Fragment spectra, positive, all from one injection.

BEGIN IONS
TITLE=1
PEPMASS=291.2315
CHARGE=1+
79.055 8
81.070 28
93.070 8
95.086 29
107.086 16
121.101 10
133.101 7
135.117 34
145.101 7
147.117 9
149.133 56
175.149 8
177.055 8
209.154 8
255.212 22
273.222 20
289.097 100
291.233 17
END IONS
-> Composition C19H31O2+; not identified further. Confidence 1.00. Eluted at 266 s.
Ranked candidates for C19H30O2 [M+H]+: androst-5-en-3beta,17beta-diol, CC12CCC(O)CC1=CCC1C2CCC2(C)C(O)CCC12, p=0.11; none of these, p=0.89
Peaks: m/z 291.233 C19H31O2+ precursor; m/z 273.222 C19H29O+ (H2O lost); m/z 209.154 C13H21O2+ (C6H10 lost); m/z 175.149 C13H19+ (C6H12O2 lost); m/z 149.133 C11H17+ (C8H14O2 lost); m/z 147.117 C11H15+ (C8H16O2 lost); m/z 145.101 C11H13+ (C8H18O2 lost); m/z 135.117 C10H15+ (C9H16O2 lost); m/z 133.101 C10H13+ (C9H18O2 lost); m/z 121.101 C9H13+ (C10H18O2 lost); m/z 107.086 C8H11+ (C11H20O2 lost); m/z 95.086 C7H11+ (C12H20O2 lost); m/z 93.070 C7H9+ (C12H22O2 lost); m/z 81.070 C6H9+; m/z 79.055 C6H7+

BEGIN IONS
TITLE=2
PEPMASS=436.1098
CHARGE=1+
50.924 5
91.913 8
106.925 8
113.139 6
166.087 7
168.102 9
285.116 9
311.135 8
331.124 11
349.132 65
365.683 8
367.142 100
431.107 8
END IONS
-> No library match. Formula: undetermined. Fragments with one fitting formula: 168.102 C9H14NO2+, 166.087 C9H12NO2+. Eluted at 214 s.

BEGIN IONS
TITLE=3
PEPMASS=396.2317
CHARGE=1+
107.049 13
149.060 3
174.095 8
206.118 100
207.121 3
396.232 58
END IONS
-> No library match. Ranked ion formulas (unconfirmed): C20H34N3O3S+, score 0.69. If right, neutral C20H33N3O3S, [M+H]+. If C20H34N3O3S+: fragment formulas: 206.118 C12H16NO2+, 174.095 C8H16NOS+, 107.049 C7H7O+. Eluted at 153 s.

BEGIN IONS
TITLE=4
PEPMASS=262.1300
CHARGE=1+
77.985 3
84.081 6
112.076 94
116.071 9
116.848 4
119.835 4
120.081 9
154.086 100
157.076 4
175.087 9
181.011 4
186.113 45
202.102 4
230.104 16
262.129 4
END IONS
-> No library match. Formula: undetermined. Losses from the precursor: CH4O to 230.104. Fragments with one fitting formula: 154.086 C8H12NO2+, 120.081 C8H10N+, 116.071 C5H10NO2+, 112.076 C6H10NO+, 84.081 C5H10N+. Eluted at 119 s.

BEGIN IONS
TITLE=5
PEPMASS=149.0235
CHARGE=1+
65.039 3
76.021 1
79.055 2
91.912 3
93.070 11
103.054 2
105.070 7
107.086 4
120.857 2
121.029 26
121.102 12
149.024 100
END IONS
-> Composition C8H5O3+; not identified further. Eluted at 300 s.

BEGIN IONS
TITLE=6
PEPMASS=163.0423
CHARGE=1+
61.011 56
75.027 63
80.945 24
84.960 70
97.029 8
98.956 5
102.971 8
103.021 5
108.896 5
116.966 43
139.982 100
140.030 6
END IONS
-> Ion formula probably C6H11O3S+. Some main peaks are unassigned, so the spectrum may be mixed. Eluted at 72 s.

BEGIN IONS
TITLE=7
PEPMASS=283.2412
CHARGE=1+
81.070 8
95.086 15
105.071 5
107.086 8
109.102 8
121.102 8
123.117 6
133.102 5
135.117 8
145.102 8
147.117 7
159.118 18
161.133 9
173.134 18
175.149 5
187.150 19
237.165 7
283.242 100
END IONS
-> Composition C21H31+; not identified further. Confidence 0.95. Eluted at 232 s.
Ranked candidates for C21H34O2 [M+H-2H2O]+: C=CC1CCC2C3C(O)CC4CC(O)CCC4(C)C3CCC12C, p=0.15; C=CC1CCC2C3CCC4CC(O)CCC4(C)C3CC(O)C12C, p=0.09; none of these, p=0.76
Peaks: m/z 283.242 C21H31+ precursor; m/z 175.149 C13H19+ (C8H12 lost); m/z 173.134 C13H17+ (C8H14 lost); m/z 161.133 C12H17+ (C9H14 lost); m/z 159.118 C12H15+ (C9H16 lost); m/z 147.117 C11H15+ (C10H16 lost); m/z 145.102 C11H13+ (C10H18 lost); m/z 135.117 C10H15+ (C11H16 lost); m/z 133.102 C10H13+ (C11H18 lost); m/z 123.117 C9H15+ (C12H16 lost); m/z 121.102 C9H13+ (C12H18 lost); m/z 109.102 C8H13+ (C13H18 lost); m/z 107.086 C8H11+ (C13H20 lost); m/z 105.071 C8H9+ (C13H22 lost); m/z 95.086 C7H11+ (C14H20 lost); m/z 81.070 C6H9+

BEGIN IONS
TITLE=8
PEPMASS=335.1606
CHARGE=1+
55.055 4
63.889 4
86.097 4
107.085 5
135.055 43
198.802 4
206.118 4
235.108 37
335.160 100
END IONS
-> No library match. Ranked ion formulas (unconfirmed): C17H23N2O5+, score 0.65. If right, neutral C17H22N2O5, [M+H]+. If C17H23N2O5+: peaks explained: 235.108 C12H15N2O3+, 206.118 C12H16NO2+, 135.055 C7H7N2O+, 107.085 C8H11+, 86.097 C5H12N+, 55.055 C4H7+. Eluted at 154 s.

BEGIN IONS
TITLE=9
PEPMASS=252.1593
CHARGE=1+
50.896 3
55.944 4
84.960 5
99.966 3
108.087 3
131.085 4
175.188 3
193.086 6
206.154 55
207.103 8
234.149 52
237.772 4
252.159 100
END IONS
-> C14H22NO3+; most likely C14H21NO3 as [M+H]+. No structure assigned. Confidence 0.76. Eluted at 180 s.
Peaks: m/z 252.159 C14H22NO3+ precursor; m/z 234.149 C14H20NO2+ (H2O lost); m/z 207.103 C12H15O3+ (C2H7N lost); m/z 206.154 C13H20NO+ (CH2O2 lost); m/z 193.086 C11H13O3+ (C3H9N lost); m/z 131.085 C10H11+ (C4H11NO3 lost)

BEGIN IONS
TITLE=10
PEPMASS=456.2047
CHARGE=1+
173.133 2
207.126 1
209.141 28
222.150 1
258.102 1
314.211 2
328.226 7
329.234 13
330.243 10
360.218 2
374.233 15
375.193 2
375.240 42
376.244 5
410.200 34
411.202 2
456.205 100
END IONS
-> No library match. Ranked ion formulas (unconfirmed): C22H34NO7S+, score 0.81. If right, neutral C22H33NO7S, [M+H]+. If C22H34NO7S+: fragments: 410.200 C21H32NO5S+, 374.233 C22H32NO4+, 360.218 C21H30NO4+, 330.243 C21H32NO2+, 328.226 C21H30NO2+. Losses from the precursor: CH2O2 to 410.200. Eluted at 194 s.

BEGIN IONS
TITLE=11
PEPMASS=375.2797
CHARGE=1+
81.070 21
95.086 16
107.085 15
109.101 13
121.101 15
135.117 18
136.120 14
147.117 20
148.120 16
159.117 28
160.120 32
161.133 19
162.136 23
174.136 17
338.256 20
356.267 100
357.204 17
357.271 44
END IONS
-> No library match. Formula: undetermined. Fragments with one fitting formula: 159.117 C12H15+, 147.117 C11H15+, 135.117 C10H15+, 121.101 C9H13+, 109.101 C8H13+, 107.085 C8H11+, 95.086 C7H11+, 81.070 C6H9+. Eluted at 270 s.

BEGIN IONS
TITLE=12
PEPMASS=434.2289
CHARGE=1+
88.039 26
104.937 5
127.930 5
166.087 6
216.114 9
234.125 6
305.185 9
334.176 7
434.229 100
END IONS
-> Ion formula probably C22H32N3O6+. Another ion of the same compound would help confirm this. Confidence 0.66. Eluted at 184 s.
Peaks: m/z 434.229 C22H32N3O6+ precursor; m/z 334.176 C17H24N3O4+ (C5H8O2 lost); m/z 234.125 C14H18O3+•; m/z 216.114 C12H14N3O+; m/z 166.087 C9H12NO2+; m/z 88.039 C3H6NO2+

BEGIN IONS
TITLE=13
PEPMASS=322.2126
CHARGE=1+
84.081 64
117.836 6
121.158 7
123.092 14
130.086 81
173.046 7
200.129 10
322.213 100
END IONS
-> Ion formula probably C17H28N3O3+. Confidence 0.69. Eluted at 113 s.
Peaks: m/z 322.213 C17H28N3O3+ precursor; m/z 200.129 C10H18NO3+ (C7H10N2 lost); m/z 130.086 C6H12NO2+ (C11H16N2O lost); m/z 123.092 C7H11N2+ (C10H17NO3 lost); m/z 84.081 C5H10N+

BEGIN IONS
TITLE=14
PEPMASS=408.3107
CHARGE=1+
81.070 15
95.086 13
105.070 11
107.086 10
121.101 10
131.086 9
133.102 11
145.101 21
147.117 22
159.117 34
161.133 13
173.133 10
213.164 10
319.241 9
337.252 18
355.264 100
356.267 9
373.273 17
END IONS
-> [M+NH4]+ of C24H38O4; a weak lead is 7alpha-hydroxy-3-oxo-5beta-cholan-24-oate, CC(CCC(=O)O)C1CCC2C3C(O)CC4CC(=O)CCC4(C)C3CCC12C or something close to it. Likely class: Steroids and steroid derivatives. Confidence 0.66. Eluted at 253 s.
Ranked candidates for C24H38O4 [M+NH4]+: Apocholic acid, CC(CCC(=O)O)C1CCC2=C3CCC4CC(O)CCC4(C)C3CC(O)C21C, p=0.30; 7alpha-hydroxy-3-oxo-5beta-cholan-24-oate, CC(CCC(=O)O)C1CCC2C3C(O)CC4CC(=O)CCC4(C)C3CCC12C, p=0.12; none of these, p=0.58
Peaks: m/z 373.273 C24H37O3+ (H2O + NH3 lost); m/z 355.264 C24H35O2+ (2 H2O + NH3 lost); m/z 337.252 C24H33O+ (H9NO3 lost); m/z 213.164 C16H21+ (C8H21NO4 lost); m/z 173.133 C13H17+; m/z 161.133 C12H17+; m/z 159.117 C12H15+; m/z 147.117 C11H15+; m/z 145.101 C11H13+; m/z 133.102 C10H13+; m/z 131.086 C10H11+; m/z 121.101 C9H13+; m/z 107.086 C8H11+; m/z 105.070 C8H9+; m/z 95.086 C7H11+; m/z 81.070 C6H9+

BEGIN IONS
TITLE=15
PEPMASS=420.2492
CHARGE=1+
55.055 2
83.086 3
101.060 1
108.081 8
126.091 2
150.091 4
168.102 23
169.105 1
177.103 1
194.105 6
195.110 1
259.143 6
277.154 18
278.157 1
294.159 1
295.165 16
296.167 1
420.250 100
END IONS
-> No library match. Ranked ion formulas (unconfirmed): C22H34N3O5+, score 0.55. If right, neutral C22H33N3O5, [M+H]+. If C22H34N3O5+: fragments: 295.165 C15H23N2O4+, 277.154 C15H21N2O3+, 259.143 C15H19N2O2+, 168.102 C9H14NO2+, 150.091 C9H12NO+, 126.091 C7H12NO+, 108.081 C7H10N+, 101.060 C5H9O2+, 83.086 C6H11+, 55.055 C4H7+. Eluted at 194 s.

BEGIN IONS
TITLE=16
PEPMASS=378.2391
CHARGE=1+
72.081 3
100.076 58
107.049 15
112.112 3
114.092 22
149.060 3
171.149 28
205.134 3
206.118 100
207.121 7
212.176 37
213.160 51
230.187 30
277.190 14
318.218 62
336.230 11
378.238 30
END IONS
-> Ion formula probably C20H32N3O4+. A better scan would help confirm this. Confidence 0.69. Eluted at 163 s.
Peaks: m/z 378.238 C20H32N3O4+ precursor; m/z 318.218 C18H28N3O2+ (C2H4O2 lost); m/z 277.190 C16H25N2O2+ (C4H7NO2 lost); m/z 230.187 C11H24N3O2+ (C9H8O2 lost); m/z 213.160 C11H21N2O2+ (C9H11NO2 lost); m/z 212.176 C11H22N3O+ (C9H10O3 lost); m/z 206.118 C12H16NO2+ (C8H16N2O2 lost); m/z 171.149 C9H19N2O+; m/z 114.092 C6H12NO+; m/z 107.049 C7H7O+; m/z 100.076 C5H10NO+

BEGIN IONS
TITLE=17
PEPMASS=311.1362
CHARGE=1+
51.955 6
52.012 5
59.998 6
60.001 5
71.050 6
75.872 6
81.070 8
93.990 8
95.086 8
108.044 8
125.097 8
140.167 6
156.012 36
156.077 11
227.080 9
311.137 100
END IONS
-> Composition C16H20N2NaO3+; not identified further. Likely class: Carboxylic acids and derivatives. Another ion of the same compound would help confirm this. Confidence 0.98. Eluted at 242 s.
Peaks: m/z 311.137 C16H20N2NaO3+ precursor; m/z 227.080 C11H12N2NaO2+ (C5H8O lost); m/z 125.097 C8H13O+ (C8H7N2NaO2 lost); m/z 108.044 C6H6NO+; m/z 95.086 C7H11+; m/z 93.990 C2HNNaO2+; m/z 81.070 C6H9+; m/z 71.050 C4H7O+

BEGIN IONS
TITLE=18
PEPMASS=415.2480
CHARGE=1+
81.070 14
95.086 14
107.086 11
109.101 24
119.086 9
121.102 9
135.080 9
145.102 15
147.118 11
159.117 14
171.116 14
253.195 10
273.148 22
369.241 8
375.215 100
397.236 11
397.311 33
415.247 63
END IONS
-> Composition C25H35O5+; not identified further. A better scan would help confirm this. Eluted at 220 s.

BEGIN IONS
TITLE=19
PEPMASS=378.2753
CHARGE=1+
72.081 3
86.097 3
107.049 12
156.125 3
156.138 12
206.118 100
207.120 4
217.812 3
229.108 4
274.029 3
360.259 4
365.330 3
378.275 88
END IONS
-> C21H36N3O3+; most likely C21H35N3O3 as [M+H]+. No structure assigned. Likely class: Phenols. Confidence 0.83. Eluted at 168 s.
Ranked candidates for C21H35N3O3 [M+H]+: CCCCC(=O)NCCCCNCCCNC(=O)CCc1ccc(O)cc1 (in silico), p=0.14; none of these, p=0.86
Peaks: m/z 378.275 C21H36N3O3+ precursor; m/z 206.118 C12H16NO2+ (C9H20N2O lost); m/z 156.138 C9H18NO+; m/z 107.049 C7H7O+

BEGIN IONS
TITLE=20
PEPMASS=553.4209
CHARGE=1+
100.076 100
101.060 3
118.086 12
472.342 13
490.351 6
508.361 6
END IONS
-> C31H57N2O6+; most likely C31H53NO6 as [M+NH4]+. No structure assigned. Confidence 0.73. Eluted at 263 s.
Peaks: m/z 472.342 C29H46NO4+ (C2H11NO2 lost); m/z 118.086 C5H12NO2+; m/z 100.076 C5H10NO+

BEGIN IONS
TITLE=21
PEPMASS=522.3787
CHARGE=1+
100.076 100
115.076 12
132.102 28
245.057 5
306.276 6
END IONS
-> C30H52NO6+; most likely C30H51NO6 as [M+H]+. No structure assigned. Likely class: Steroids and steroid derivatives. A better scan would help confirm this. Confidence 0.85. Eluted at 291 s.
Ranked candidates for C30H51NO6 [M+H]+: CC(C)CC(NC(=O)CCC(C)C1CCC2C3C(O)C(O)C4CC(O)CCC4(C)C3CCC12C)C(=O)O (in silico), p=0.16; none of these, p=0.84
Peaks: m/z 132.102 C6H14NO2+; m/z 115.076 C6H11O2+; m/z 100.076 C5H10NO+

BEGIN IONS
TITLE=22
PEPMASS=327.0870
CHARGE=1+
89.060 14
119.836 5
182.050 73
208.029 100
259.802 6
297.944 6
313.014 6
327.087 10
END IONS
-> Tentatively CSc1nc(NC(=O)NC(C(=O)O)C(C)O)c2[nH]cnc2n1 (C11H14N6O4S, [M+H]+). Confidence 0.55. Eluted at 148 s.
Ranked candidates for C11H14N6O4S [M+H]+: CSc1nc(NC(=O)NC(C(=O)O)C(C)O)c2[nH]cnc2n1, p=0.55; none of these, p=0.45
Peaks: m/z 327.087 C11H15N6O4S+ precursor; m/z 208.029 C7H6N5OS+ (C4H9NO3 lost); m/z 182.050 C6H8N5S+ (C5H7NO4 lost); m/z 89.060 C4H9O2+

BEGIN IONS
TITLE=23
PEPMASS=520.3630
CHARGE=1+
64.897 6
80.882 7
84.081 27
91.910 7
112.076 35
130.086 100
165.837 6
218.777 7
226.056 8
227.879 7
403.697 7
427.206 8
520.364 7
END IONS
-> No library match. Ranked ion formulas (unconfirmed): C30H50NO6+, score 0.63. If C30H50NO6+: fragments: 130.086 C6H12NO2+, 112.076 C6H10NO+, 84.081 C5H10N+. Eluted at 268 s.

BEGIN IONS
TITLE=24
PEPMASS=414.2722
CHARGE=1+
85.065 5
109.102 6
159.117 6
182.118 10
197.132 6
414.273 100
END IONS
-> C22H37N3NaO3+; most likely C22H37N3O3 as [M+Na]+. No structure assigned. Another ion of the same compound would help confirm this. Confidence 0.88. Eluted at 197 s.
Peaks: m/z 414.273 C22H37N3NaO3+ precursor; m/z 182.118 C10H16NO2+; m/z 159.117 C12H15+; m/z 109.102 C8H13+; m/z 85.065 C5H9O+

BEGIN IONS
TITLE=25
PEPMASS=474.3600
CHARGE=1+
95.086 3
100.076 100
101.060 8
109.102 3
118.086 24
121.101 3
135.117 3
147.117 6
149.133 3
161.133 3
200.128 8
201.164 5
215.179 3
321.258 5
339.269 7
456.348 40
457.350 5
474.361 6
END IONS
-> [M+H-H2O]+ of C29H49NO5; a weak lead is Val-UDCA, CC(C)C(NC(=O)CCC(C)C1CCC2C3C(O)CC4CC(O)CCC4(C)C3CCC12C)C(=O)O or something close to it. Likely class: Steroids and steroid derivatives. Confidence 0.68. Eluted at 298 s.
Peaks: m/z 474.361 C29H48NO4+ precursor; m/z 456.348 C29H46NO3+ (H2O lost); m/z 339.269 C24H35O+ (C5H13NO3 lost); m/z 201.164 C15H21+; m/z 200.128 C10H18NO3+; m/z 147.117 C11H15+; m/z 118.086 C5H12NO2+; m/z 101.060 C5H9O2+; m/z 100.076 C5H10NO+

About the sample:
Sample origin: Rattus norvegicus
MS platform: Q Exactive
Preparation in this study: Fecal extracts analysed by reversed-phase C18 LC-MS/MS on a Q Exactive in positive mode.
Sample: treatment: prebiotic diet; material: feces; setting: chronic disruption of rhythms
Project: ONR Primary - Rat - fecal
Keywords: ONR, Stool, metabolomics, sleep, GNPS
Repository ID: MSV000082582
